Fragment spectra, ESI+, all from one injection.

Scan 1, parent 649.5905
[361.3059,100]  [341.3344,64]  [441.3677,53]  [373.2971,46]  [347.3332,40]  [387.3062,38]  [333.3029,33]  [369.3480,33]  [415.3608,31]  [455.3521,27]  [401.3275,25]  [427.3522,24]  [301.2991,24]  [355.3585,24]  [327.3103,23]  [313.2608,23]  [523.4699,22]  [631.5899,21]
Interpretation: Ion formula probably C45H77O2+. A better scan would help confirm this. Some main peaks are unassigned, so the spectrum may be mixed. RT = 1699 s

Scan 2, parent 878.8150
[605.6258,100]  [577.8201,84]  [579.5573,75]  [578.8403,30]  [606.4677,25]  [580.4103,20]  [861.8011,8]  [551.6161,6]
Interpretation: Composition C55H108NO6+; not identified further. A better scan would help confirm this. RT = 1705 s

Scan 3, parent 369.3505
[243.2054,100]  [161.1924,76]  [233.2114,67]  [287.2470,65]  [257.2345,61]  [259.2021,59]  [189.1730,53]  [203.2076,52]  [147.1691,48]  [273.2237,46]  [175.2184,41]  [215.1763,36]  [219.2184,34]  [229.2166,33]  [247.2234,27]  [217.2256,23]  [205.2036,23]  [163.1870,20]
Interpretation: Ion formula probably C27H45+. A better scan would help confirm this. Some main peaks are unassigned, so the spectrum may be mixed. RT = 1731 s

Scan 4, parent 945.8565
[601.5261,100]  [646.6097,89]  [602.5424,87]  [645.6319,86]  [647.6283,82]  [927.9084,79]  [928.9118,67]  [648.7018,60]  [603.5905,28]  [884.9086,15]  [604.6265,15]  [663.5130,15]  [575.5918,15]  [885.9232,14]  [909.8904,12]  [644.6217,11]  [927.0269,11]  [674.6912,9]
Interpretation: Composition C59H113N2O6+; not identified further. This ion alone may not settle the call. RT = 1706 s

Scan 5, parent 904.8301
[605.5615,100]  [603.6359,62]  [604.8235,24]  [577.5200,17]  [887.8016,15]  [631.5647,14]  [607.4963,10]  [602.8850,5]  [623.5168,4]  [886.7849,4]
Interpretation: Composition C57H110NO6+; not identified further. A better scan would help confirm this. RT = 1724 s

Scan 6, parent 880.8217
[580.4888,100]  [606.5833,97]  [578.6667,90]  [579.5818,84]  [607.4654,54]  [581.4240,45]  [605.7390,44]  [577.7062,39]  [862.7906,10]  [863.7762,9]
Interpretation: Ion formula probably C55H108NO6+. What was isolated is the M+2 isotope of that ion. RT = 1708 s

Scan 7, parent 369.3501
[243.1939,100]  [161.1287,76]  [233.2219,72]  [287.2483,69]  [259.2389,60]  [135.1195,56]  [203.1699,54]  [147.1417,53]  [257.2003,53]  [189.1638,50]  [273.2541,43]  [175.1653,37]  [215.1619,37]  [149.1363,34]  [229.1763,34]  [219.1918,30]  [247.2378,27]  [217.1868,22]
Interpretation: Ion formula probably C27H45+. A better scan would help confirm this. Some main peaks are unassigned, so the spectrum may be mixed. RT = 1695 s

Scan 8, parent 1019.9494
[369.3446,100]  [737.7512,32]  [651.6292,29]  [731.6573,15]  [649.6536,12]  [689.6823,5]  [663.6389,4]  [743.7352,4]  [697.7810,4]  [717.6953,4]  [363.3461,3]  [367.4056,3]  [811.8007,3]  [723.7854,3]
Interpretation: Ion formula probably C72H123O2+. A better scan would help confirm this. Some main peaks are unassigned, so the spectrum may be mixed. RT = 1737 s

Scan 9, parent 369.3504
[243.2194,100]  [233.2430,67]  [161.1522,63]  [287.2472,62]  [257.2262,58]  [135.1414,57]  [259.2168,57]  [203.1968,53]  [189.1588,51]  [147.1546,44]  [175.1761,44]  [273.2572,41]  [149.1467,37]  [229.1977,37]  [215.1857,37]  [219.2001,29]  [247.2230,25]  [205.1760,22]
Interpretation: Ion formula probably C27H45+. A better scan would help confirm this. Some main peaks are unassigned, so the spectrum may be mixed. RT = 1739 s

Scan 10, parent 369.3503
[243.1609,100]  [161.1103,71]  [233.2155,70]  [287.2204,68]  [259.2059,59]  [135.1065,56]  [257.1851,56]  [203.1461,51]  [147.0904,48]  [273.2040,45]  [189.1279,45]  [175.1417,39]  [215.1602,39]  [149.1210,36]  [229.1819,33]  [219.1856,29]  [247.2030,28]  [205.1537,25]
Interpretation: Ion formula probably C27H45+. A better scan would help confirm this. Some main peaks are unassigned, so the spectrum may be mixed. RT = 1714 s

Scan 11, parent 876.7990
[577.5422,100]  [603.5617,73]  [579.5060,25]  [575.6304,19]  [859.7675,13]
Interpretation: Composition C55H106NO6+; not identified further. A better scan would help confirm this. RT = 1687 s

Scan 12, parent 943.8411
[925.7686,100]  [926.8181,96] [C59H108NO6+ (loss of NH3)]  [643.5671,58] [C42H75O4+]  [644.5533,46]  [601.5092,46]  [645.5692,42] [C41H75NO4+•]  [602.4888,40] [C38H66O5+•]  [646.5752,35] [C41H76NO4+]  [629.5278,17]  [630.5614,15]  [621.5333,15] [C38H71NO5+•]  [615.4717,12]  [616.5228,9]  [620.5482,9]  [908.8027,9] [C59H106NO5+ (loss of H2O + NH3)]  [617.6182,9]  [622.5735,7]  [618.6296,6]
Interpretation: Ion formula probably C59H111N2O6+. This ion alone may not settle the call. Confidence 0.78. RT = 1691 s

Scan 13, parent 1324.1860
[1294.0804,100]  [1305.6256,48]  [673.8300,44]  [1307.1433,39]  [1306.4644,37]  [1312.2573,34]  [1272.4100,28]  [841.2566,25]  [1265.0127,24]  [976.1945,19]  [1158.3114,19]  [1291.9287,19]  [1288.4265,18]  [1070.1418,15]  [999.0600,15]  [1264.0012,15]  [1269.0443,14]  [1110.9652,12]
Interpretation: Composition C90H156NaO4+; not identified further. This ion alone may not settle the call. RT = 1735 s

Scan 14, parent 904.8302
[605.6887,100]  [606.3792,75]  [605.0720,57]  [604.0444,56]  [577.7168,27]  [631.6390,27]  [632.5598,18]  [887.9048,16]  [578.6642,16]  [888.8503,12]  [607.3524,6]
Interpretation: Ion formula probably C57H110NO6+. Some main peaks are unassigned, so the spectrum may be mixed. RT = 1704 s

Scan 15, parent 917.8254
[617.5719,100] [C37H77O6+]  [618.5717,95]  [900.8224,61] [C57H108N2O5+•]  [603.5318,41] [C34H71N2O6+]  [604.5587,39]  [899.8343,31]  [619.5629,29] [C35H75N2O6+]  [601.5190,28] [C39H69O4+]  [629.5106,26]  [602.5297,24]  [630.5809,24] [C41H76NO3+]  [620.5626,23] [C39H74NO4+]  [592.5302,12] [C37H70NO4+]  [591.5916,10]  [589.6003,9]  [590.5677,8]  [882.8621,7]  [632.6128,5]
Interpretation: Ion formula probably C57H109N2O6+. A better scan would help confirm this. Confidence 0.77. RT = 1686 s

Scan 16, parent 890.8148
[591.5203,100] [C37H69NO4+•]  [603.4934,52]  [617.5138,13]  [873.7228,12]  [577.5311,9]  [593.4680,4]
Interpretation: Ion formula probably C56H108NO6+. Class: Glycerolipids. A better scan would help confirm this. Confidence 0.79. RT = 1687 s

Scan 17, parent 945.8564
[646.5834,100]  [645.5803,42] [C42H77O4+]  [604.5395,36]  [648.6000,31]  [95.0851,27] [C7H11+]  [603.5320,24] [C34H71N2O6+]  [109.1008,19] [C8H13+]  [601.5175,19] [C39H69O4+]  [575.5045,17] [C37H67O4+]  [623.5048,17]  [663.5303,15] [C39H71N2O6+]  [641.5460,15] [C37H73N2O6+]  [647.5930,15] [C37H79N2O6+]  [265.2516,14] [C18H33O+]  [643.5673,13] [C42H75O4+]  [105.0889,13]  [97.1004,12] [C7H13+]  [672.6011,11]
Interpretation: Ion formula probably C59H113N2O6+. This ion alone may not settle the call. Confidence 0.80. RT = 1717 s

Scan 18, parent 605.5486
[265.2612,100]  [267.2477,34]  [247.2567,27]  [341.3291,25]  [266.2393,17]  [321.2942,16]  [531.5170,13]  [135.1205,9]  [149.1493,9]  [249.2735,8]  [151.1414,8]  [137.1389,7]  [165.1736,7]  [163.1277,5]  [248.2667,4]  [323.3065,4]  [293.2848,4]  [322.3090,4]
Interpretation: Ion formula probably C39H73O4+. Some main peaks are unassigned, so the spectrum may be mixed. RT = 1709 s

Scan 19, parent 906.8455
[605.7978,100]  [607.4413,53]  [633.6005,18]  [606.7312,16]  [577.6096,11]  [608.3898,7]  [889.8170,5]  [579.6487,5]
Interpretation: Composition C57H112NO6+; not identified further. A better scan would help confirm this. RT = 1745 s

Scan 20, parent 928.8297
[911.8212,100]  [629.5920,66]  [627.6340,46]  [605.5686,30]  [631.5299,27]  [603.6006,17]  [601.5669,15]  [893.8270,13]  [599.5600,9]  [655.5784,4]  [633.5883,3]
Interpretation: Composition C59H110NO6+; not identified further. A better scan would help confirm this. RT = 1685 s

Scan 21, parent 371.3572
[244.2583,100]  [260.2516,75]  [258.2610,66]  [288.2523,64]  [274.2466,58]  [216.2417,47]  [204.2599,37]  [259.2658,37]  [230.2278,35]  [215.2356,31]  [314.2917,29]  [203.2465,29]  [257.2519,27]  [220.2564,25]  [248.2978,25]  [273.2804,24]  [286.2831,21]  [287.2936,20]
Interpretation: Ion formula probably C27H45+. What was isolated is the M+2 isotope of that ion. RT = 1693 s

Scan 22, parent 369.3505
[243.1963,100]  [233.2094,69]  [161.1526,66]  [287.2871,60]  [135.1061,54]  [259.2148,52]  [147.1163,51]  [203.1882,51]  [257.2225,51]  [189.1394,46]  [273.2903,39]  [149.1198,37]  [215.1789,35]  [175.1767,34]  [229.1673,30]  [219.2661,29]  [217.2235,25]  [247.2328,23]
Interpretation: Ion formula probably C27H45+. A better scan would help confirm this. Some main peaks are unassigned, so the spectrum may be mixed. RT = 1685 s

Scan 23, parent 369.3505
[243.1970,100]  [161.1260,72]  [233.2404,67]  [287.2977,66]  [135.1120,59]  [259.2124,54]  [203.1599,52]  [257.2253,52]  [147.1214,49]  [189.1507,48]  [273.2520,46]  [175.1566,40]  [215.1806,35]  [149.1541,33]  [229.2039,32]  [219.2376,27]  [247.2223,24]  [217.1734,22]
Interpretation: Ion formula probably C27H45+. A better scan would help confirm this. Some main peaks are unassigned, so the spectrum may be mixed. RT = 1703 s

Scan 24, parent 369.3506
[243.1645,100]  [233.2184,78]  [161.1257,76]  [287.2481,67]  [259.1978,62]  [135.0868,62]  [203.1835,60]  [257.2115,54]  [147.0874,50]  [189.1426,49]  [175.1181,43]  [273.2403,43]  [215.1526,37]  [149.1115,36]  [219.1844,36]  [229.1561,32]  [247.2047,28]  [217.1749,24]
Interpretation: Ion formula probably C27H45+. A better scan would help confirm this. Some main peaks are unassigned, so the spectrum may be mixed. RT = 1723 s

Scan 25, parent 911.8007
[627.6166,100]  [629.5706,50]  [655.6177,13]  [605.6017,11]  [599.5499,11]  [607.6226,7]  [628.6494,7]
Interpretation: Composition C57H108NaO6+; not identified further. A better scan would help confirm this. RT = 1750 s

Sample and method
Species: Homo sapiens
Preparation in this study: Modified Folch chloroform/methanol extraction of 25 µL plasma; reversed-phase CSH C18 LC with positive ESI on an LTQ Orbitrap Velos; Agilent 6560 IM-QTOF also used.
Extract: modified Folch chloroform/methanol
Method: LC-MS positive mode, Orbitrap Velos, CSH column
Material: plasma
Project: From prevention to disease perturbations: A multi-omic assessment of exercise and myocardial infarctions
